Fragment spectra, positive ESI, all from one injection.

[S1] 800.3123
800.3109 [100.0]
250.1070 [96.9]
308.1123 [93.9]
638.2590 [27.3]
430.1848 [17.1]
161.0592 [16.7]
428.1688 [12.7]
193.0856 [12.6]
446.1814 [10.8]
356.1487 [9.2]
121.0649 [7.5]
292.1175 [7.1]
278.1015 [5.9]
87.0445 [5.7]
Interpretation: Precursor loses C6H10O5 to 638.2590. Small ions: 121.0649 C8H9O+, 87.0445 C4H7O2+. Eluted at 4.7 min.

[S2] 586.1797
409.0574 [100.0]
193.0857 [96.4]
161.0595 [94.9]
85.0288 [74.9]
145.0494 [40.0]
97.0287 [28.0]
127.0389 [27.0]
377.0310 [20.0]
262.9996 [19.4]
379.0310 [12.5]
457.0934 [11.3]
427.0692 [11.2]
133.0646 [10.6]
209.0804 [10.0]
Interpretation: Small ions: 145.0494 C6H9O4+, 127.0389 C6H7O3+, 97.0287 C5H5O2+, 85.0288 C4H5O2+. Eluted at 3.5 min.

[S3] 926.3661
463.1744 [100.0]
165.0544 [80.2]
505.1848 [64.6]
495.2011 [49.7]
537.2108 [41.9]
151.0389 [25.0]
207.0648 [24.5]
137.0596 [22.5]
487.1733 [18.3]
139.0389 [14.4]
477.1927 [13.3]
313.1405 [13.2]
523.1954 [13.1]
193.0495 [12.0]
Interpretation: Ion C43H60NO21+, likely [M+NH4]+ of C43H56O21; structure open. (p = 0.84). Eluted at 5.2 min.
Chance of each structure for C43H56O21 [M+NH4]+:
- CC=C1C(OC2OC(CO)C(O)C(O)C2O)OC=C(C(=O)OC)C1CC(=O)OCC1OC(Oc2ccc(C3Oc4c(OC)cc(CCCO)cc4C3CO)cc2OC)C(O)C(O)C1O, p=13%
- CC=C1C(OC2OC(CO)C(O)C(O)C2O)OC=C(C(=O)OC)C1CC(=O)OCCCc1cc(OC)c2c(c1)C(CO)C(c1ccc(OC3OC(CO)C(O)C(O)C3O)c(OC)c1)O2, p=5%
- other, p=82%
Peak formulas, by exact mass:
- 537.2108: C30H33O9+
- 523.1954: C29H31O9+
- 505.1848: C29H29O8+
- 495.2011: C28H31O8+
- 487.1733: C29H27O7+
- 477.1927: C31H27NO4+•
- 463.1744: C27H27O7+
- 207.0648: C11H11O4+
- 193.0495: C10H9O4+
- 165.0544: C9H9O3+
- 151.0389: C8H7O3+
- 139.0389: C7H7O3+
- 137.0596: C8H9O2+

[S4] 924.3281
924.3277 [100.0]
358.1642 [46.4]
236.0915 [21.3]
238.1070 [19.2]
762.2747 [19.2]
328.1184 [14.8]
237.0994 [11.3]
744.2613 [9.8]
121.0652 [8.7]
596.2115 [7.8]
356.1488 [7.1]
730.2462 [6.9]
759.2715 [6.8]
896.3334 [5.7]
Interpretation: Precursor loses CO to 896.3334, C6H10O5 to 762.2747. Small ions: 121.0652 C8H9O+. Eluted at 4.8 min.

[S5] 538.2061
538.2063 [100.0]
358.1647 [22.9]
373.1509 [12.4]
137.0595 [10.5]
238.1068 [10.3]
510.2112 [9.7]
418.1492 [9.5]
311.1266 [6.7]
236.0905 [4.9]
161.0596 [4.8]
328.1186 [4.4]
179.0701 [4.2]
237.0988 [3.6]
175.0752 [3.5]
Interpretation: Precursor loses CO to 510.2112. Candidate ion formulas, none certain: C29H32NO9+ (score 0.36, explains 89%). Eluted at 4.1 min.

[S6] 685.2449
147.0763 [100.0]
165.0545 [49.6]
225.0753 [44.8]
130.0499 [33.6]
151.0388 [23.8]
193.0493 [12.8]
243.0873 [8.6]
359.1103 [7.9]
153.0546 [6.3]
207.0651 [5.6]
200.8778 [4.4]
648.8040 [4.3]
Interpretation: Small ions: 153.0546 C8H9O3+, 147.0763 C5H11N2O3+, 130.0499 C5H8NO3+. Eluted at 3.8 min.

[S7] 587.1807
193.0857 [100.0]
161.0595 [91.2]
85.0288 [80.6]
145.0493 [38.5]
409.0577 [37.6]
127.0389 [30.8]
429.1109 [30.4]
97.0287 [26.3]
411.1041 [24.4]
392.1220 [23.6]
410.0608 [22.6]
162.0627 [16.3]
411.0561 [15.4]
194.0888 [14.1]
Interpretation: Small ions: 145.0493 C6H9O4+, 127.0389 C6H7O3+, 97.0287 C5H5O2+, 85.0288 C4H5O2+. Candidate ion formulas, none certain: C27H31N4O9S+ (score 0.09, explains 92%). Eluted at 3.5 min.

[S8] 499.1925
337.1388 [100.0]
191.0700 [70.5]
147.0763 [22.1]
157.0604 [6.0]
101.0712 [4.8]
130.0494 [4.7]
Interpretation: Precursor loses C6H10O5 to 337.1388. Candidate ion formulas, none certain: C22H31N2O11+ (score 0.65, explains 100%). The first would be C22H30N2O11 as [M+H]+. Under C22H31N2O11+: main product ions: 337.1388 C16H21N2O6+, 191.0700 C11H11O3+, 157.0604 C6H9N2O3+, 147.0763 C5H11N2O3+, 130.0494 C5H8NO3+, 101.0712 C4H9N2O+. Eluted at 2.3 min.

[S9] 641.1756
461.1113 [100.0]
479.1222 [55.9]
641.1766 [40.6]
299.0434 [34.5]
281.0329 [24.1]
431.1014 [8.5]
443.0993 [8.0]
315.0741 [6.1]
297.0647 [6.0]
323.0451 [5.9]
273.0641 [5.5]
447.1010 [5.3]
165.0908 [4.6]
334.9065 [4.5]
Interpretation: Precursor loses C6H10O5 to 479.1222, C6H12O6 to 461.1113. Eluted at 5.3 min.

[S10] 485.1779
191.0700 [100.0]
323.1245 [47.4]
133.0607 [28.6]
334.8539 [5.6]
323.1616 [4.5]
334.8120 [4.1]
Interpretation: Ion formula probably C24H30NaO9+. (p = 0.74). Eluted at 1.9 min.
Peak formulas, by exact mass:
- 323.1616: C19H24NaO3+
- 323.1245: C18H20NaO4+
- 191.0700: C11H11O3+

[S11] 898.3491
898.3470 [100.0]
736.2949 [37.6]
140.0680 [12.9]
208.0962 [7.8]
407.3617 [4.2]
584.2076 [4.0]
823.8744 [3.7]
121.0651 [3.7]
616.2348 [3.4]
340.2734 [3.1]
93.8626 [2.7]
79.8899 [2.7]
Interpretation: Precursor loses C6H10O5 to 736.2949. Small ions: 121.0651 C8H9O+. Eluted at 4.8 min.

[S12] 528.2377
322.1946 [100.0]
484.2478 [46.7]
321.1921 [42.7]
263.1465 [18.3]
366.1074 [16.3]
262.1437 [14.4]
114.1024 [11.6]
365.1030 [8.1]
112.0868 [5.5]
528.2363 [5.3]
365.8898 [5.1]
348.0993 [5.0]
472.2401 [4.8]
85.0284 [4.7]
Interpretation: Precursor loses CO2 to 484.2478. Small ions: 114.1024 C5H12N3+, 112.0868 C5H10N3+. Eluted at 1.9 min.

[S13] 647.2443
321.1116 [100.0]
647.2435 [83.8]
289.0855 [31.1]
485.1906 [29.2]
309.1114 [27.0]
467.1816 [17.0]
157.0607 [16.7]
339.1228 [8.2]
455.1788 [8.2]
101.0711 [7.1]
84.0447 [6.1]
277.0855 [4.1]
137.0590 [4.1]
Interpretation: Precursor loses C6H10O5 to 485.1906, C6H12O6 to 467.1816. Small ions: 157.0607 C6H9N2O3+, 101.0711 C4H9N2O+, 84.0447 C4H6NO+. Eluted at 3.5 min.

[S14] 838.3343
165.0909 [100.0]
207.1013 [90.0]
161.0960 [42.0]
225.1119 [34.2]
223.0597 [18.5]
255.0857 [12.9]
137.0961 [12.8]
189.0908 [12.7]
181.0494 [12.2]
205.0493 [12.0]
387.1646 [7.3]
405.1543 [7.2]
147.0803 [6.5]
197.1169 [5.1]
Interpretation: Ion formula probably C36H56NO21+. Another ion of the same compound would help confirm this. (p = 0.83). Eluted at 5.1 min.
Peak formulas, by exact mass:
- 405.1543: C21H25O8+
- 387.1646: C18H27O9+
- 255.0857: C12H15O6+
- 225.1119: C12H17O4+
- 223.0597: C11H11O5+
- 207.1013: C12H15O3+
- 205.0493: C11H9O4+
- 197.1169: C11H17O3+
- 189.0908: C12H13O2+
- 181.0494: C9H9O4+
- 165.0909: C10H13O2+
- 161.0960: C11H13O+
- 147.0803: C10H11O+
- 137.0961: C9H13O+

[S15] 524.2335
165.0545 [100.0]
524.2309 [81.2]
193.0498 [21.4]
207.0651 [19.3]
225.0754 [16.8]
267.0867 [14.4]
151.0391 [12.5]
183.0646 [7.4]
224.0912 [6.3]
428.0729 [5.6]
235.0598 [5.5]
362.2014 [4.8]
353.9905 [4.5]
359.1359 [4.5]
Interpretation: Ion formula probably C22H38NO13+. (p = 0.55). Eluted at 4.3 min.
Peak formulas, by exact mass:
- 524.2309: C22H38NO13+ precursor
- 267.0867: C13H15O6+
- 235.0598: C12H11O5+
- 225.0754: C11H13O5+
- 224.0912: C11H14NO4+
- 207.0651: C11H11O4+
- 193.0498: C10H9O4+
- 183.0646: C9H11O4+
- 165.0545: C9H9O3+
- 151.0391: C8H7O3+

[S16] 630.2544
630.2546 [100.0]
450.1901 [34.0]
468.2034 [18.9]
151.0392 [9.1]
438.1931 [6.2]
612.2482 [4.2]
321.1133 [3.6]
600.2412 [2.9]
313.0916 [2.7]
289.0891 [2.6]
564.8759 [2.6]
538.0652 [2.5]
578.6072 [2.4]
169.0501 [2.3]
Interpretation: Ion formula probably C32H40NO12+. (p = 0.74). Eluted at 4.0 min.
Peak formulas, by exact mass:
- 630.2546: C32H40NO12+ precursor
- 600.2412: C31H38NO11+
- 450.1901: C26H28NO6+
- 313.0916: C14H17O8+
- 169.0501: C8H9O4+
- 151.0392: C8H7O3+

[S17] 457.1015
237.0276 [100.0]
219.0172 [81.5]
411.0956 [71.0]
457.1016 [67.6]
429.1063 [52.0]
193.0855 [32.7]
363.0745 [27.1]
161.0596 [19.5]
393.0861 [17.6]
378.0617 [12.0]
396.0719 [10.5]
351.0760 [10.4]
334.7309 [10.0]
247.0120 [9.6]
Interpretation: Likely metal adduct ion. (p = 0.77). Eluted at 3.0 min.

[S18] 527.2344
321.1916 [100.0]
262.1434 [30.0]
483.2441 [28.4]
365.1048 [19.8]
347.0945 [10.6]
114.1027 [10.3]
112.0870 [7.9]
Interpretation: Precursor loses CO2 to 483.2441. Small ions: 114.1027 C5H12N3+, 112.0870 C5H10N3+. Eluted at 1.9 min.

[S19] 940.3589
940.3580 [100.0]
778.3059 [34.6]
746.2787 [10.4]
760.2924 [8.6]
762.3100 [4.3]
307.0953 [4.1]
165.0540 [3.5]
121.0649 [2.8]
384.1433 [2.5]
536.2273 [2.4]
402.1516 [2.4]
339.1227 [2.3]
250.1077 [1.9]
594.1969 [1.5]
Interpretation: Precursor loses C6H10O5 to 778.3059. Small ions: 121.0649 C8H9O+. Eluted at 4.9 min.

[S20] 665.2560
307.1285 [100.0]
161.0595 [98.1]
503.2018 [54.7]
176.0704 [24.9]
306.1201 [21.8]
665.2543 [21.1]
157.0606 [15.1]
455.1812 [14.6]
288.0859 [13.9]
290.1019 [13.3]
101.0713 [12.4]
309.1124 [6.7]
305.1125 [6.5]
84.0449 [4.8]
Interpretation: Precursor loses C6H10O5 to 503.2018. Small ions: 157.0606 C6H9N2O3+, 101.0713 C4H9N2O+. Candidate ion formulas, none certain: C32H37N6O10+ (score 0.08, explains 97%). Eluted at 1.9 min.

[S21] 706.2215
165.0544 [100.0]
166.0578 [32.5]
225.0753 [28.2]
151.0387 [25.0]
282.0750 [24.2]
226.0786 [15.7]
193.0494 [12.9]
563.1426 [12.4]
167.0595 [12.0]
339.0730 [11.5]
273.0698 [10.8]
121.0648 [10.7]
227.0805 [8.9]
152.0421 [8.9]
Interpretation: Small ions: 121.0648 C8H9O+. Candidate ion formulas, none certain: C33H37N3NaO13+ (score 0.44, explains 96%). Eluted at 4.5 min.

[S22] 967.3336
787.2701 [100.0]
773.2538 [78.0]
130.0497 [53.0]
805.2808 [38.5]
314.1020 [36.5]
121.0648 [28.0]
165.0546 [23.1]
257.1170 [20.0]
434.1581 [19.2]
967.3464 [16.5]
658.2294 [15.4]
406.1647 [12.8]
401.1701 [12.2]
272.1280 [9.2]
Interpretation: Ion formula probably C45H57O23+. What was isolated is the M+2 isotope of that ion. Eluted at 4.8 min.

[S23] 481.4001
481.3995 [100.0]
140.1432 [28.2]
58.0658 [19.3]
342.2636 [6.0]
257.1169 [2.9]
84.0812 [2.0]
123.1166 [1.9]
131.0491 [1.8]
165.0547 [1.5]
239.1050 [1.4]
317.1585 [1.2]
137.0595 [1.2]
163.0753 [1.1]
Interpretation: [M+H]+ of C28H52N2O4, probably Bis(2,2,6,6-tetramethyl-4-piperidyl)sebacate, CC1(C)CC(OC(=O)CCCCCCCCC(=O)OC2CC(C)(C)NC(C)(C)C2)CC(C)(C)N1. Class: Fatty Acyls. (p = 0.77). Eluted at 4.9 min.
Chance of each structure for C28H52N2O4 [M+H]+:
- Bis(2,2,6,6-tetramethyl-4-piperidyl)sebacate, CC1(C)CC(OC(=O)CCCCCCCCC(=O)OC2CC(C)(C)NC(C)(C)C2)CC(C)(C)N1, p=77%
- other, p=23%
Peak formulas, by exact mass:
- 481.3995: C28H53N2O4+ precursor
- 342.2636: C19H36NO4+
- 165.0547: C9H9O3+
- 163.0753: C10H11O2+
- 140.1432: C9H18N+
- 137.0595: C8H9O2+
- 131.0491: C9H7O+
- 123.1166: C9H15+
- 84.0812: C5H10N+ tetrahydropyridinium (piperidine type)
- 58.0658: C3H8N+

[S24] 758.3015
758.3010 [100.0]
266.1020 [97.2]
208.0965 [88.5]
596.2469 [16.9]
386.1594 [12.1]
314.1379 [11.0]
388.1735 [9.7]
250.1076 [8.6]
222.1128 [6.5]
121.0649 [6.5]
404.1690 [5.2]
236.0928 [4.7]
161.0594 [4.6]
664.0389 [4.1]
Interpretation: Ion formula probably C36H49NNaO15+. Another ion of the same compound would help confirm this. (p = 0.71). Eluted at 4.6 min.
Peak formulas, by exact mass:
- 758.3010: C36H49NNaO15+ precursor
- 596.2469: C30H39NNaO10+
- 388.1735: C19H27NNaO6+
- 386.1594: C21H24NO6+
- 314.1379: C18H20NO4+
- 266.1020: C13H16NO5+
- 250.1076: C13H16NO4+
- 222.1128: C12H16NO3+
- 208.0965: C11H14NO3+
- 161.0594: C10H9O2+
- 121.0649: C8H9O+

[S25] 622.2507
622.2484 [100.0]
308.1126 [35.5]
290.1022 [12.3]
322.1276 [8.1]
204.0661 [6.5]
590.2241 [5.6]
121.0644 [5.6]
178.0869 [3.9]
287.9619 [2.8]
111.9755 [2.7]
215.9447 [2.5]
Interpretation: Precursor loses CH4O to 590.2241. Small ions: 121.0644 C8H9O+. Eluted at 4.0 min.

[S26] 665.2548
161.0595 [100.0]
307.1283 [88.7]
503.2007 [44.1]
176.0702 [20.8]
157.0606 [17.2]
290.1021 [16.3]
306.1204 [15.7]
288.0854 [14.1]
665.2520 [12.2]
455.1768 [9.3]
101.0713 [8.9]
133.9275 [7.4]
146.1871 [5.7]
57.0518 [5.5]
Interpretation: Precursor loses C6H10O5 to 503.2007. Small ions: 157.0606 C6H9N2O3+, 101.0713 C4H9N2O+. Candidate ion formulas, none certain: C31H41N2O14+ (score 0.38, explains 88%). Eluted at 2.3 min.

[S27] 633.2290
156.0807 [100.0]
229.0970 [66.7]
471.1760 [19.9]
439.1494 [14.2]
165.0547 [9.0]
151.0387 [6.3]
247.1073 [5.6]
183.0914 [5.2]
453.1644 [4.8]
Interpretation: Precursor loses C6H10O5 to 471.1760. Small ions: 156.0807 C11H10N+. Candidate ion formulas, none certain: C30H37N2O13+ (score 0.43, explains 98%). Eluted at 4.7 min.

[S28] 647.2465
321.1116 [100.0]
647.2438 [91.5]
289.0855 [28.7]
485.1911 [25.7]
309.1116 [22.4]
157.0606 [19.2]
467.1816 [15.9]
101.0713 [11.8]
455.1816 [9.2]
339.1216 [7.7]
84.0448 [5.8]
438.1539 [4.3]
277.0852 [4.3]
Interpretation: Precursor loses C6H12O6 to 467.1816. Small ions: 157.0606 C6H9N2O3+, 101.0713 C4H9N2O+, 84.0448 C4H6NO+. Candidate ion formulas, none certain: C32H35N6O9+ (score 0.13, explains 100%). Eluted at 1.9 min.

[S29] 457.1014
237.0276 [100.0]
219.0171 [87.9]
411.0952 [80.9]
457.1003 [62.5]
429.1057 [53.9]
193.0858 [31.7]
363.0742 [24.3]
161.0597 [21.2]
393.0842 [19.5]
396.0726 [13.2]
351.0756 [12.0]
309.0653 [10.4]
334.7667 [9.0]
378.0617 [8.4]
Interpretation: Likely metal adduct ion. (p = 0.77). Eluted at 2.1 min.

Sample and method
Source: Fraxinus pennsylvanica
Mass spectrometer: Orbitrap Fusion
Study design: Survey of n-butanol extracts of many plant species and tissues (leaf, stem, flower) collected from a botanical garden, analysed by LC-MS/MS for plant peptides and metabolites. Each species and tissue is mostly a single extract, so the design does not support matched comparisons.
Material: stem
Setting: botanical garden, adult live plants
Title: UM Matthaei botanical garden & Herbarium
